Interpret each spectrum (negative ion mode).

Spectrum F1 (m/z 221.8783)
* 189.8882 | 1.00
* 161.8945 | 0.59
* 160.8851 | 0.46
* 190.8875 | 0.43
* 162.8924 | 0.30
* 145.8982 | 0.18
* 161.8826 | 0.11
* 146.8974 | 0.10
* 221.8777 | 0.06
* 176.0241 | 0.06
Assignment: Reads as inorganic or metal-containing ion. Confidence 0.80. Retention time: 38.6 min. Energy setting: 21.5.

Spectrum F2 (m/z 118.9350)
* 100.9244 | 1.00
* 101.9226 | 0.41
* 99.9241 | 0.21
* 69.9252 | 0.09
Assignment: Reads as inorganic or metal-containing ion. A better scan would help confirm this. Confidence 0.78. The spectrum may be mixed. Retention time: 38.6 min. Energy setting: 21.5.

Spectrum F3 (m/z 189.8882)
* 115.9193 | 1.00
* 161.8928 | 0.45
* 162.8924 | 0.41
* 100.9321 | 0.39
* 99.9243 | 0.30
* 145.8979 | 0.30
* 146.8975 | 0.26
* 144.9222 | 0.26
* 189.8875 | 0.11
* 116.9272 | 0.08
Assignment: Reads as inorganic or metal-containing ion. Confidence 0.80. The spectrum may be mixed. Retention time: 38.6 min. Energy setting: 21.5.

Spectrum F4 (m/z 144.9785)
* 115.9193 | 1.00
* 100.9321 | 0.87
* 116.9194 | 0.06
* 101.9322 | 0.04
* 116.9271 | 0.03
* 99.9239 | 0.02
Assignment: Reads as inorganic or metal-containing ion. Confidence 0.80. The spectrum may be mixed. Retention time: 38.6 min. Energy setting: 21.5.

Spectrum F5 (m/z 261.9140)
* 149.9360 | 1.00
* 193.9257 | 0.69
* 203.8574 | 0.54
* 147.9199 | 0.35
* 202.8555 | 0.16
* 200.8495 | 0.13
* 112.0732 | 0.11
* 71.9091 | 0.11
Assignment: Reads as inorganic or metal-containing ion. Confidence 0.80. Retention time: 38.6 min. Energy setting: 21.5.

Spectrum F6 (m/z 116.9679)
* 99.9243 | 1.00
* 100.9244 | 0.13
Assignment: Reads as inorganic or metal-containing ion. A better scan would help confirm this. Confidence 0.78. The spectrum may be mixed. Retention time: 38.6 min. Energy setting: 21.5.

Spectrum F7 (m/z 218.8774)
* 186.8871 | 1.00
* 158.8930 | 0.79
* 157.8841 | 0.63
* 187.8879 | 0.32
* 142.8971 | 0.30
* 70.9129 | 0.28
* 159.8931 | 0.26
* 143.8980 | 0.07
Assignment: Reads as inorganic or metal-containing ion. Confidence 0.80. Retention time: 38.6 min. Energy setting: 21.5.

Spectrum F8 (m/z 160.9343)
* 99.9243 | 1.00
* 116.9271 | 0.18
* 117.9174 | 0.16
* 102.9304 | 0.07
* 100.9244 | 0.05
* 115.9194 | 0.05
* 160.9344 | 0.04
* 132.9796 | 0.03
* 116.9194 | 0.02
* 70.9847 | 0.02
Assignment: Reads as inorganic or metal-containing ion. Confidence 0.80. The spectrum may be mixed. Retention time: 38.6 min. Energy setting: 21.5.

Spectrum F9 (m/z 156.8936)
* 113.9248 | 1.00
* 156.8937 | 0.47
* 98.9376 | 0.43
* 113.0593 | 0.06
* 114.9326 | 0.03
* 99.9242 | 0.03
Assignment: Reads as inorganic or metal-containing ion. Confidence 0.80. The spectrum may be mixed. Retention time: 38.6 min. Energy setting: 21.5.

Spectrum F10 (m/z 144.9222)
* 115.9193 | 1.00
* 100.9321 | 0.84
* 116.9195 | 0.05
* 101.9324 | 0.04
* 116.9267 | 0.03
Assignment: Reads as inorganic or metal-containing ion. Confidence 0.80. Retention time: 38.6 min. Energy setting: 21.5.

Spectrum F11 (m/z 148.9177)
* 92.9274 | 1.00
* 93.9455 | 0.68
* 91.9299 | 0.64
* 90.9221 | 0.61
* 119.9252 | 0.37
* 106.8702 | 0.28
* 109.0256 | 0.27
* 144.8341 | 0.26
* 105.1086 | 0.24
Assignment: Reads as inorganic or metal-containing ion. Confidence 0.80. Retention time: 38.6 min. Energy setting: 21.5.

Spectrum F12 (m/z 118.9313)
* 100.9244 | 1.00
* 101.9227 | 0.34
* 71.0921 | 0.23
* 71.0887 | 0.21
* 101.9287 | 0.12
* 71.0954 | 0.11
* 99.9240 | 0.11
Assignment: Reads as inorganic or metal-containing ion. Confidence 0.80. The spectrum may be mixed. Retention time: 38.6 min. Energy setting: 21.5.

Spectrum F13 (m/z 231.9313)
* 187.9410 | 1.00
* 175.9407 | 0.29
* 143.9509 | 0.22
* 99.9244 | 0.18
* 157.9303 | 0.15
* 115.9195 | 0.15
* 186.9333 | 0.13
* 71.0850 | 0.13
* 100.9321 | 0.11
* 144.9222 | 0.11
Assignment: Reads as inorganic or metal-containing ion. Confidence 0.80. Retention time: 38.6 min. Energy setting: 21.5.

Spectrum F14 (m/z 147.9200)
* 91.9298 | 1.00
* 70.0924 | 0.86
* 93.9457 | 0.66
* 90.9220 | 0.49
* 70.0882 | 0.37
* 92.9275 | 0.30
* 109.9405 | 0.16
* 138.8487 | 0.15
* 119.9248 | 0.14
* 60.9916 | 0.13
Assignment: Reads as inorganic or metal-containing ion. Confidence 0.80. Retention time: 38.6 min. Energy setting: 21.5.

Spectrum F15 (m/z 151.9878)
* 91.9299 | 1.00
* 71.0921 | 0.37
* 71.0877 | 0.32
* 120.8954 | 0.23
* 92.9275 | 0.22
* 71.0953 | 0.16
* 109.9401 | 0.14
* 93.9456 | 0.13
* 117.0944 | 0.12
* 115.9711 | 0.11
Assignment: Reads as inorganic or metal-containing ion. Confidence 0.80. Retention time: 38.7 min. Energy setting: 21.5.

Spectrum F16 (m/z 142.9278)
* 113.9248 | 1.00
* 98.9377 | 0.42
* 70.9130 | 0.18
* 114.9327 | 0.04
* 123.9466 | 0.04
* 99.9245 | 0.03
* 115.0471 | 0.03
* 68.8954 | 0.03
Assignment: Reads as inorganic or metal-containing ion. Confidence 0.80. Retention time: 38.7 min. Energy setting: 21.5.

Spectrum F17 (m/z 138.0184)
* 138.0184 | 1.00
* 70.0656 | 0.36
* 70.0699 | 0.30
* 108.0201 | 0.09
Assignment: Reads as inorganic or metal-containing ion. A better scan would help confirm this. Confidence 0.78. Retention time: 38.7 min. Energy setting: 21.5.

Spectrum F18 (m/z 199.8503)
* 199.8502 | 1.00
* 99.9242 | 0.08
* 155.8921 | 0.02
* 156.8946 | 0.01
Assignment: Reads as inorganic or metal-containing ion. Confidence 0.80. Retention time: 38.7 min. Energy setting: 21.5.

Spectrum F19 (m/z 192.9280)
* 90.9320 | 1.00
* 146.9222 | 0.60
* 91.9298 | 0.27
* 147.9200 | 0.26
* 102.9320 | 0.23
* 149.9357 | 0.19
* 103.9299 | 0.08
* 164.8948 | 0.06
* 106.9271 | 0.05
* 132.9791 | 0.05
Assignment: Reads as inorganic or metal-containing ion. Confidence 0.80. Retention time: 38.7 min. Energy setting: 21.5.

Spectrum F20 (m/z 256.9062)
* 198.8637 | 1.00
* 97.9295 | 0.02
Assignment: Reads as inorganic or metal-containing ion. A better scan would help confirm this. Confidence 0.78. Retention time: 38.7 min. Energy setting: 21.5.

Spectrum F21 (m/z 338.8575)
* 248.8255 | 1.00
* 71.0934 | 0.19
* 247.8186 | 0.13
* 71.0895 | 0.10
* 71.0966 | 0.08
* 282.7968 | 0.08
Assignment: Reads as inorganic or metal-containing ion. A better scan would help confirm this. Confidence 0.78. Retention time: 38.7 min. Energy setting: 21.5.

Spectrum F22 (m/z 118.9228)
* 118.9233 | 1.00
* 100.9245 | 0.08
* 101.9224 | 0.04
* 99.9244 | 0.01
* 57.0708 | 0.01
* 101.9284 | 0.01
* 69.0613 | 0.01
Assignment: Reads as inorganic or metal-containing ion. Confidence 0.80. The spectrum may be mixed. Retention time: 38.7 min. Energy setting: 21.5.

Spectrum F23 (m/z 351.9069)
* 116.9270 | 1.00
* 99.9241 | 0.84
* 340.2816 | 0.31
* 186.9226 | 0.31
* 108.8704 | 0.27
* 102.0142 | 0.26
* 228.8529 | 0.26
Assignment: Reads as inorganic or metal-containing ion. Confidence 0.65. Retention time: 38.8 min. Energy setting: 21.5.

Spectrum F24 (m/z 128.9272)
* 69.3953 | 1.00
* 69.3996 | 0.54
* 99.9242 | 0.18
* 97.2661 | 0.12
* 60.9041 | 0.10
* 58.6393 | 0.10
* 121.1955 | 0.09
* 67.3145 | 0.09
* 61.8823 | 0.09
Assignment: Reads as inorganic or metal-containing ion. A better scan would help confirm this. Confidence 0.78. The spectrum may be mixed. Retention time: 38.8 min. Energy setting: 21.5.

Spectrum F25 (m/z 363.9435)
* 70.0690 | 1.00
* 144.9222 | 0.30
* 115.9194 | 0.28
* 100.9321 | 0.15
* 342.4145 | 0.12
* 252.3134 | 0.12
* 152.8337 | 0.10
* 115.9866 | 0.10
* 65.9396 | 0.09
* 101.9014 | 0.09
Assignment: Reads as inorganic or metal-containing ion. Confidence 0.80. Retention time: 38.8 min. Energy setting: 21.5.

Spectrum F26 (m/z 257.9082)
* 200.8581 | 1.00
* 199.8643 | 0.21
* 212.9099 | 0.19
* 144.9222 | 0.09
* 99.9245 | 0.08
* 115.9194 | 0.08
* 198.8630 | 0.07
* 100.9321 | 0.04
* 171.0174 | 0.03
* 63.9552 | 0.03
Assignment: Reads as inorganic or metal-containing ion. Confidence 0.80. Retention time: 38.8 min. Energy setting: 21.5.

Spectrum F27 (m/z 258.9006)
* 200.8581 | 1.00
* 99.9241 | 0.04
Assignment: Reads as inorganic or metal-containing ion. A better scan would help confirm this. Confidence 0.78. Retention time: 38.8 min. Energy setting: 21.5.

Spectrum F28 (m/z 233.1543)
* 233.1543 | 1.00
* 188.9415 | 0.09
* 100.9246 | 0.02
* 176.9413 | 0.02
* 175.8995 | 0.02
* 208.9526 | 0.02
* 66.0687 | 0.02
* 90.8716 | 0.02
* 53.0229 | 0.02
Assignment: Reads as inorganic or metal-containing ion. A better scan would help confirm this. Confidence 0.78. Retention time: 38.8 min. Energy setting: 21.5.

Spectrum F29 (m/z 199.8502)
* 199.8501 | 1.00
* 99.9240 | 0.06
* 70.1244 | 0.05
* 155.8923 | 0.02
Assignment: Reads as inorganic or metal-containing ion. A better scan would help confirm this. Confidence 0.78. Retention time: 38.9 min. Energy setting: 21.5.

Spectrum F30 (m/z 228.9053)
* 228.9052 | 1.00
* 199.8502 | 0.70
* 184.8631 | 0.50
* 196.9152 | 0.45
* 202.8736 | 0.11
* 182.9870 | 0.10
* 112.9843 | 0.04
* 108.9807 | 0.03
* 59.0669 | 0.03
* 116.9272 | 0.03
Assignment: Reads as inorganic or metal-containing ion. Confidence 0.80. The spectrum may be mixed. Retention time: 38.9 min. Energy setting: 21.5.

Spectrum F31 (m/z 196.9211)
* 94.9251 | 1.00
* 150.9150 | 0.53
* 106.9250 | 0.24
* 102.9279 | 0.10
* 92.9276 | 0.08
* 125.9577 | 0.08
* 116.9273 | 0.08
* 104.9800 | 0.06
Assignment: Reads as inorganic or metal-containing ion. A better scan would help confirm this. Confidence 0.78. Retention time: 38.9 min. Energy setting: 21.5.

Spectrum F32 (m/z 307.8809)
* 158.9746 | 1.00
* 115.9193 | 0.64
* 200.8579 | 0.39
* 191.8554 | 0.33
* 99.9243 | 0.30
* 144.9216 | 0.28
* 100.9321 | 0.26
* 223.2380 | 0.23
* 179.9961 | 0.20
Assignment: Reads as inorganic or metal-containing ion. Confidence 0.80. Retention time: 38.9 min. Energy setting: 21.5.

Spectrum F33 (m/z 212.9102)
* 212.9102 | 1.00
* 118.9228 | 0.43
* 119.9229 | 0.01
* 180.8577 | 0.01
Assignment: Reads as inorganic or metal-containing ion. Confidence 0.80. Retention time: 38.9 min. Energy setting: 21.5.

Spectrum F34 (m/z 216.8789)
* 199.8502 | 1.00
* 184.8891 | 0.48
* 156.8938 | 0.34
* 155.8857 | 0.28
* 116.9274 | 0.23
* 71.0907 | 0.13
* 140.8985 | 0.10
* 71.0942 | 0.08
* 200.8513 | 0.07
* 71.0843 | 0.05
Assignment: Reads as inorganic or metal-containing ion. Confidence 0.80. The spectrum may be mixed. Retention time: 38.9 min. Energy setting: 21.5.

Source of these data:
Organism or sample type: Solanum lycopersicum
Acquired on: Thermo Q Exactive Plus Orbitrap
This injection: extract: isopropanol/chloroform/methanol lipid extraction; treatment: control (no waterlogging); material: roots; strain: Moneymaker; method: C30 reversed phase, negative mode; chromatography: Reversed phase; Thermo Accucore C30 (150 x 2.1mm,2.6um)
Project: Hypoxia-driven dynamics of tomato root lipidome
